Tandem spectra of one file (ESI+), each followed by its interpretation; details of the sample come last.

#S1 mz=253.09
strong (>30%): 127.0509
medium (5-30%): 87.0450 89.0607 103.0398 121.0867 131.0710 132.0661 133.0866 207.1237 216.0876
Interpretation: The ion at 127.0509 would be the monomer if this is a proton-bound dimer. By mass alone: 132.0661 C5H10NO3+, 127.0509 C5H7N2O2+, 121.0867 C5H13O3+, 103.0398 C4H7O3+, 89.0607 C4H9O2+, 87.0450 C4H7O2+. Eluted at 4.1 min.

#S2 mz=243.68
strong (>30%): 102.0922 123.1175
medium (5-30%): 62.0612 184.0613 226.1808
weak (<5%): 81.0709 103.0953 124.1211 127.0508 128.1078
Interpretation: No annotation. Eluted at 4.1 min.

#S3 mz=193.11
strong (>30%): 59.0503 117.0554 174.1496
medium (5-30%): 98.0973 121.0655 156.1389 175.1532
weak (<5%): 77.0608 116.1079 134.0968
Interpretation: By mass alone: 121.0655 C8H9O+, 98.0973 C6H12N+. Eluted at 4.7 min.

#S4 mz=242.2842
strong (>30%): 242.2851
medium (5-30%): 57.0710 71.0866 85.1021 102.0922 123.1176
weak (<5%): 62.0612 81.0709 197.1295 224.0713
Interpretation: By mass alone: 85.1021 C6H13+, 71.0866 C5H11+. Eluted at 4.5 min.

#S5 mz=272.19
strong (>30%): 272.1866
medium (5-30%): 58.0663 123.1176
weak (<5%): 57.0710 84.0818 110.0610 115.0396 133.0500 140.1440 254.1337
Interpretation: By mass alone: 140.1440 C9H18N+, 123.1176 C9H15+, 84.0818 C5H10N+. Eluted at 4.1 min.

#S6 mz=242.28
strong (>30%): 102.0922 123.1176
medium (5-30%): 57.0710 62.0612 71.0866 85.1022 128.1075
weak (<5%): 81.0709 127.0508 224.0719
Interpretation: Unassigned. Eluted at 4.2 min.

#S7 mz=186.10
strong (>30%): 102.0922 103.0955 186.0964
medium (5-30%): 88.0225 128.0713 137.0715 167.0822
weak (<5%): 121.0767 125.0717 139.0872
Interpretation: By mass alone: 139.0872 C7H11N2O+, 128.0713 C6H10NO2+, 125.0717 C6H9N2O+, 121.0767 C7H9N2+. Eluted at 4.2 min.

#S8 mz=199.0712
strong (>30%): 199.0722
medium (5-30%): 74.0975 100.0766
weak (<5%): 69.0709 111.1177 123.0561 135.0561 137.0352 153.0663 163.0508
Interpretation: By mass alone: 123.0561 C6H7N2O+, 100.0766 C5H10NO+, 74.0975 C4H12N+, 69.0709 C5H9+. Eluted at 4.6 min.

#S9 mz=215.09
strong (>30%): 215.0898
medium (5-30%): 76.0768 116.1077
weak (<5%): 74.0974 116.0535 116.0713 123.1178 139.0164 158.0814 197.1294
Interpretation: By mass alone: 76.0768 C3H10NO+. Eluted at 4.2 min.

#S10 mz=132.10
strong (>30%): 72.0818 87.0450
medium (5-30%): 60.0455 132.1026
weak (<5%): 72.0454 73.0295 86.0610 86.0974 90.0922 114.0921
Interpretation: Unassigned. Eluted at 4.0 min.

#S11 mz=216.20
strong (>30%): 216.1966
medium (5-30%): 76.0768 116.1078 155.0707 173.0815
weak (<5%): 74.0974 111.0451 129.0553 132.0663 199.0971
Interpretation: Not annotated. Eluted at 4.7 min.

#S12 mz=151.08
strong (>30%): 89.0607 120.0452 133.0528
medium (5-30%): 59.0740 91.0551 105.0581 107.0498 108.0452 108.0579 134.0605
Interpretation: By mass alone: 89.0607 C4H9O2+. Commonly read as 89.0607 (polyethylene glycol unit), though other structures fit. Eluted at 4.4 min.

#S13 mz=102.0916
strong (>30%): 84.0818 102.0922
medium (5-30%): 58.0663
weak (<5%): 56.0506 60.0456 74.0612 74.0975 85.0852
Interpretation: By mass alone: 84.0818 C5H10N+. Commonly read as 84.0818 (lysine or pipecolate immonium), though other structures fit. Eluted at 4.3 min.

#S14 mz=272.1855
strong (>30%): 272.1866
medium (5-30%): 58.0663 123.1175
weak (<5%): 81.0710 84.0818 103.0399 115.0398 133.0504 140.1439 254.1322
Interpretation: By mass alone: 140.1439 C9H18N+, 123.1175 C9H15+, 84.0818 C5H10N+. Eluted at 4.4 min.

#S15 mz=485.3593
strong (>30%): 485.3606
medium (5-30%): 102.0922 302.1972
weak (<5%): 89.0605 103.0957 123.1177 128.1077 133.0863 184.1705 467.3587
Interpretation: By mass alone: 123.1177 C9H15+, 102.0922 C5H12NO+. Eluted at 4.2 min.

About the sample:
Sample origin: Avena barbata
Instrument: Q Exactive
Study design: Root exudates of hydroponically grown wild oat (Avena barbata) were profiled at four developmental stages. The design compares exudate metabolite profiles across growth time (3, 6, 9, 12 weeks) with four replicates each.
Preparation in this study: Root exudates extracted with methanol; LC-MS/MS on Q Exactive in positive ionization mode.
Sample: material: root exudate; method: positive mode, MS/MS, Q Exactive; time: 3 weeks; setting: hydroponic culture; extract: methanol
Project: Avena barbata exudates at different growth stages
